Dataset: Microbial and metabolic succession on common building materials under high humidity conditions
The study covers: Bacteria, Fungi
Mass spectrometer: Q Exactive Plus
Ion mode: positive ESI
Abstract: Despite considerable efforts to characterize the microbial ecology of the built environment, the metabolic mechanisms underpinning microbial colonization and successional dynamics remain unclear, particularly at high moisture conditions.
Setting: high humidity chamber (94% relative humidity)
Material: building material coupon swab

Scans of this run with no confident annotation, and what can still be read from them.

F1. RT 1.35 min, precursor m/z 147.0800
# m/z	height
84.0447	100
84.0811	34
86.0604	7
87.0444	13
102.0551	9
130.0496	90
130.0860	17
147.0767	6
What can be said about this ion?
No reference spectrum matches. No formula scored well. By mass alone: 84.0811 C5H10N+. Possible markers: 84.0811 (lysine or pipecolate immonium).

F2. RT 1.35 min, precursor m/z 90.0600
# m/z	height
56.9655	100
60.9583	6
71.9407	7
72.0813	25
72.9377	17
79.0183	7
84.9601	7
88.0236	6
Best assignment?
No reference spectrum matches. No formula scored well.

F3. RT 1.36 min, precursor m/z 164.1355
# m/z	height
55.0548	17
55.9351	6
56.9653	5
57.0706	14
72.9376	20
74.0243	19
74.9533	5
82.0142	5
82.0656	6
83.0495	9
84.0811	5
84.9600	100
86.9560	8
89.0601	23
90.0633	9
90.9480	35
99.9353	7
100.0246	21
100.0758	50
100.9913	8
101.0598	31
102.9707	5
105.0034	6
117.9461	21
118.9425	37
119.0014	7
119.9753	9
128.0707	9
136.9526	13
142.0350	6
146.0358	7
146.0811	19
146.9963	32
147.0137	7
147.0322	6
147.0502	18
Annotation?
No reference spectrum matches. No formula scored well.

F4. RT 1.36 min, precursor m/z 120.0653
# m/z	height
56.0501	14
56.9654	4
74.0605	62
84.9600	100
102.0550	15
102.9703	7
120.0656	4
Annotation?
[M+H]+ of C4H9NO3; best candidate, uncertain: threonine, CC(O)C(N)C(=O)O. Much of the strong signal is not assigned to this ion.

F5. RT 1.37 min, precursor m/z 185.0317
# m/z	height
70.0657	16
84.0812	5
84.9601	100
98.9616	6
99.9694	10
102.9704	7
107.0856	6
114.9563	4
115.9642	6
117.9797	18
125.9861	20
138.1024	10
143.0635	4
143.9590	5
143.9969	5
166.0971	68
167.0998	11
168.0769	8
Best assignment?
Best ion formula, uncertain: C5H10KN2O3+. This ion alone may not settle the call. Much of the strong signal is not assigned to this ion.

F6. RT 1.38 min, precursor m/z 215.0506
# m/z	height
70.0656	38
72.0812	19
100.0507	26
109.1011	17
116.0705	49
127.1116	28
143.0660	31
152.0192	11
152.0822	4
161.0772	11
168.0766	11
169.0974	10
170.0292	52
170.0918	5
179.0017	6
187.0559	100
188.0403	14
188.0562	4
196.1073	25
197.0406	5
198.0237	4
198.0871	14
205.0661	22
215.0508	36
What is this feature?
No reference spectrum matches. No formula scored well. Losses from the precursor: HCN to 188.0403, CO to 187.0559, CH3NO to 170.0292. By mass alone: 72.0812 C4H10N+, 70.0656 C4H8N+. Possible markers: 70.0656 (proline immonium).

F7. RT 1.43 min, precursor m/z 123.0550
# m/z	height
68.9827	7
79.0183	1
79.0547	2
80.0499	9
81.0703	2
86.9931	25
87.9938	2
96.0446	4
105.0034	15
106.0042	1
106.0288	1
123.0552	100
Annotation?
Composition C6H7N2O+; not identified further.

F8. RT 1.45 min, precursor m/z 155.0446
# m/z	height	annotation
72.9376	8
81.0451	16	C4H5N2+ (C2H2O3 lost)
82.0528	6
83.0607	23	C4H7N2+ (C2O3 lost)
90.9479	7
95.0858	6
96.0446	19	C5H6NO+ (CHNO2 lost)
109.0396	100	C5H5N2O+ (CH2O2 lost)
109.0760	18
109.1011	8
110.0713	75
111.0552	36	C5H7N2O+ (CO2 lost)
113.9636	10
118.9424	5
138.0545	34
155.0446	19	C6H7N2O3+ precursor
Which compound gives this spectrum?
Best ion formula, uncertain: C6H7N2O3+. The call may need more than this one scan. Estimated probability 0.84.
Chance of each structure for C6H6N2O3 [M+H]+: 0.40 3-(1H-imidazol-5-yl)-2-oxopropanoic acid, O=C(O)C(=O)Cc1cnc[nH]1; 0.60 none of these

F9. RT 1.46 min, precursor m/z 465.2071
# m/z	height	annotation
85.0287	8	C4H5O2+
98.0602	39	C5H8NO+
99.0444	4	C5H7O2+
116.0704	13	C5H10NO2+
120.0655	4	C4H10NO3+
188.0912	4	C8H14NO4+
192.0459	31
201.0514	31	C7H9N2O5+
218.0804	8	C12H12NO3+
235.1068	24	C12H15N2O3+
238.1074	5	C12H16NO4+
250.1069	9	C13H16NO4+
281.0543	7
282.0777	11
285.1442	7	C13H21N2O5+
303.1538	100	C13H23N2O6+
304.1612	10
465.2072	4	C19H33N2O11+ precursor
Which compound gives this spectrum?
Tentatively COC1=C(NC(CCC(N)=O)COC2OC(CO)C(O)C(O)C2O)CC(O)(CO)CC1=O or a related isomer (C19H32N2O11, [M+H]+). Estimated probability 0.51.
Chance of each structure for C19H32N2O11 [M+H]+: 0.26 COC1=C(NC(CCC(N)=O)COC2OC(CO)C(O)C(O)C2O)CC(O)(CO)CC1=O; 0.13 COC1=C(NC(CCC(N)=O)COC2C(CO)OC(O)C(O)C2O)CC(O)(CO)CC1=O; 0.61 none of these

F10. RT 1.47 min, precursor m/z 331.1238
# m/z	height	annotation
84.0447	25	C4H6NO+
98.9843	4
102.0550	12	C4H8NO2+
104.1070	14	C5H14NO+
130.0495	41	C5H8NO3+
131.0532	4
147.0759	6	C5H11N2O3+
148.0599	56	C5H10NO4+
149.0642	5
184.0632	100	C11H8N2O+•
185.0664	6
235.0705	8	C11H11N2O4+ (CH8N2O3 lost)
236.0544	31	C11H10NO5+ (CH9N3O2 lost)
271.1037	5	C10H15N4O5+ (C2H4O2 lost)
272.0755	8	C11H14NO7+ (CH5N3 lost)
289.1023	4	C11H17N2O7+ (CH2N2 lost)
331.1230	84	C12H19N4O7+ precursor
Annotation?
Best ion formula, uncertain: C12H19N4O7+. This ion alone may not settle the call. Estimated probability 0.70.

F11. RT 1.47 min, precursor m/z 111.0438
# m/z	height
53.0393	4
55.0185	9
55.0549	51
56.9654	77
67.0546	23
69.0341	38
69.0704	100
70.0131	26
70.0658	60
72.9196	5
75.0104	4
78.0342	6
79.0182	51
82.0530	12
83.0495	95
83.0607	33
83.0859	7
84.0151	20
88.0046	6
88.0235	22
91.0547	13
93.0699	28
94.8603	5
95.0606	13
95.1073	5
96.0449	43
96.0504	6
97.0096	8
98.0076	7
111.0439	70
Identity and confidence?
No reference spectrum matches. No formula scored well. Losses from the precursor: CO to 83.0495, CH4O to 79.0182, C2H2O to 69.0341, CO2 to 67.0546. By mass alone: 83.0495 C5H7O+, 79.0182 C5H3O+, 69.0341 C4H5O+, 67.0546 C5H7+, 55.0549 C4H7+, 55.0185 C3H3O+.

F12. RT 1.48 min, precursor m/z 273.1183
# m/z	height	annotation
60.0562	13
69.0340	11	C4H5O+
70.0657	45	C4H8N+
71.0497	4	C4H7O+
72.0813	12	C4H10N+
85.0288	28	C4H5O2+
90.0553	64	C3H8NO2+
97.0287	11	C5H5O2+
114.1028	4	C5H12N3+
116.0706	16	C5H10NO2+
118.0861	16	C5H12NO2+
130.0975	13	C5H12N3O+
131.1292	11
143.0186	14
144.1014	13	C7H14NO2+
152.0706	10	C8H10NO2+
158.0922	10	C6H12N3O2+
170.0812	12	C8H12NO3+
175.1186	100	C6H15N4O2+ (C4H2O3 lost)
184.0636	48
187.0363	34
194.0923	8	C9H12N3O2+ (CH5NO3 lost)
195.0759	7	C9H11N2O3+ (CH6N2O2 lost)
203.0403	4	C5H7N4O5+ (C5H10 lost)
213.0870	8	C9H13N2O4+ (CH4N2O lost)
214.0707	16	C9H12NO5+ (CH5N3 lost)
223.0665	10
226.0827	5	C9H12N3O4+ (CH5NO lost)
238.0818	12	C10H12N3O4+ (H2O + NH3 lost)
254.1125	12
265.0764	42
273.1197	32	C10H17N4O5+ precursor
What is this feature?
Best ion formula, uncertain: C10H17N4O5+. Likely class: Carboxylic acids and derivatives. Estimated probability 0.68.
Chance of each structure for C10H18N4O6 [M+H-H2O]+: 0.10 Argininosuccinic acid, N=C(NCCCC(N)C(=O)O)NC(CC(=O)O)C(=O)O; 0.90 none of these

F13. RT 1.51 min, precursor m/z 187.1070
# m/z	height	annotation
60.0815	6	C3H10N+
70.0657	7	C4H8N+
72.0813	19	C4H10N+
84.0811	75	C5H10N+
86.0968	26	C5H12N+
118.0861	5	C5H12NO2+ (C3H3NO lost)
126.0912	100	C7H12NO+ (CH3NO2 lost)
127.0949	4
130.0498	4	C5H8NO3+ (C3H7N lost)
130.0860	17	C6H12NO2+ (C2H3NO lost)
144.1377	6
149.0229	8
What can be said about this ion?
C8H15N2O3+; most likely C8H14N2O3 as [M+H]+. No structure assigned. Estimated probability 0.74.

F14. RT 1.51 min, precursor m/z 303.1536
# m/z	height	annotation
69.0704	13	C5H9+
70.0655	8	C4H8N+
71.0497	29	C4H7O+
72.0812	4	C4H10N+
74.0606	21	C3H8NO+
98.0602	100	C5H8NO+
99.0442	16	C5H7O2+
102.0551	16	C4H8NO2+
104.1073	10	C5H14NO+
111.1169	14	C8H15+
116.0706	54	C5H10NO2+
120.0654	39	C4H10NO3+
138.0545	8	C7H8NO2+
140.0701	5	C7H10NO2+
142.0860	6	C7H12NO2+
157.0971	8	C7H13N2O2+
175.1186	8
176.0702	12	C10H10NO2+
184.0635	65	C11H8N2O+•
185.0658	6
188.0906	20	C8H14NO4+
190.0856	6	C11H12NO2+
203.1395	4	C9H19N2O3+
218.0804	23	C12H12NO3+ (CH11NO3 lost)
235.1068	40	C12H15N2O3+ (CH8O3 lost)
236.0906	4	C12H14NO4+ (CH9NO2 lost)
238.1065	16	C12H16NO4+ (CH7NO2 lost)
250.1067	33	C13H16NO4+ (2 H2O + NH3 lost)
257.1490	6	C12H21N2O4+ (CH2O2 lost)
285.1432	8	C13H21N2O5+ (H2O lost)
303.1541	100	C13H23N2O6+ precursor
Best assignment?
Best ion formula, uncertain: C13H23N2O6+. A better scan would help confirm this. Estimated probability 0.64.

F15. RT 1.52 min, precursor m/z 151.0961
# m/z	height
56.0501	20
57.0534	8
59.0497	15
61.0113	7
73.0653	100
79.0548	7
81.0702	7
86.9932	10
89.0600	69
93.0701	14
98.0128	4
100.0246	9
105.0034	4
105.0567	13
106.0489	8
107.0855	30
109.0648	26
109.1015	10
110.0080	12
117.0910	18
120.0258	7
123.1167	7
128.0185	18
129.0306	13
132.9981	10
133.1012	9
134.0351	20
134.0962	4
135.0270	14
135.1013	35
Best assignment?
C6H15O4+; most likely C6H14O4 as [M+H]+. No structure assigned.
